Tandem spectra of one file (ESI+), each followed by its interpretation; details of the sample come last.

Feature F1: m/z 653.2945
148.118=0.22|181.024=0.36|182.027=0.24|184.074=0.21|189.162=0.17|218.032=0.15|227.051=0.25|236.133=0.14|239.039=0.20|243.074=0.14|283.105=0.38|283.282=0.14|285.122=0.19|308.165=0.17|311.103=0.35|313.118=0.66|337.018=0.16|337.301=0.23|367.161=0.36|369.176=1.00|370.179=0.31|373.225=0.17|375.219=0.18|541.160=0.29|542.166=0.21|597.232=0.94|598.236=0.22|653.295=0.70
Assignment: Ion formula probably C37H41N4O7+. Retention 513 s.
Assigned peaks: 181.024 C7H5N2O4+; 189.162 C14H21+; 239.039 C8H7N4O5+; 243.074 C13H11N2O3+; 283.105 C16H15N2O3+; 285.122 C16H17N2O3+; 308.165 C20H22NO2+; 369.176 C16H25N4O6+; 597.232 C33H33N4O7+ (C4H8 lost); 653.295 precursor

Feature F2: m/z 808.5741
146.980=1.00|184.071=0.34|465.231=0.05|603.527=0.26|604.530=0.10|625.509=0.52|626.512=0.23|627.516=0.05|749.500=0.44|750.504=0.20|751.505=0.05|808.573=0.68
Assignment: Ion formula probably C44H84NNaO8P+. A better scan would help confirm this. Retention 518 s.
Assigned peaks: 749.500 C41H75NaO8P+ (C3H9N lost); 808.573 precursor

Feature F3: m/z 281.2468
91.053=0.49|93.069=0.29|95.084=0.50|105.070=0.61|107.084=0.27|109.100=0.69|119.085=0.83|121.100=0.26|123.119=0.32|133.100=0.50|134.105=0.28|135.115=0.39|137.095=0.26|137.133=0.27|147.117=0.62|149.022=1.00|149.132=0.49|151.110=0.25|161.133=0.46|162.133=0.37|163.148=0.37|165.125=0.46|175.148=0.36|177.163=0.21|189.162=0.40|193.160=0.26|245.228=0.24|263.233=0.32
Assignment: Ion formula C18H33O2+; adduct and structure open. Retention 521 s.
Assigned peaks: 91.053 C7H7+ (C11H26O2 lost); 93.069 C7H9+ (C11H24O2 lost); 95.084 C7H11+ (C11H22O2 lost); 105.070 C8H9+ (C10H24O2 lost); 107.084 C8H11+ (C10H22O2 lost); 109.100 C8H13+ (C10H20O2 lost); 119.085 C9H11+ (C9H22O2 lost); 121.100 C9H13+ (C9H20O2 lost); 133.100 C10H13+ (C8H20O2 lost); 135.115 C10H15+ (C8H18O2 lost); 137.095 C9H13O+ (C9H20O lost); 137.133 C10H17+ (C8H16O2 lost); 147.117 C11H15+ (C7H18O2 lost); 149.132 C11H17+ (C7H16O2 lost); 151.110 C10H15O+ (C8H18O lost); 163.148 C12H19+ (C6H14O2 lost); 177.163 C13H21+ (C5H12O2 lost)

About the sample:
Organism: Homo sapiens
MS platform: maXis
Method: organic extract, maXis
Material: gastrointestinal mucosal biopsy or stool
Study: Human dataset
MassIVE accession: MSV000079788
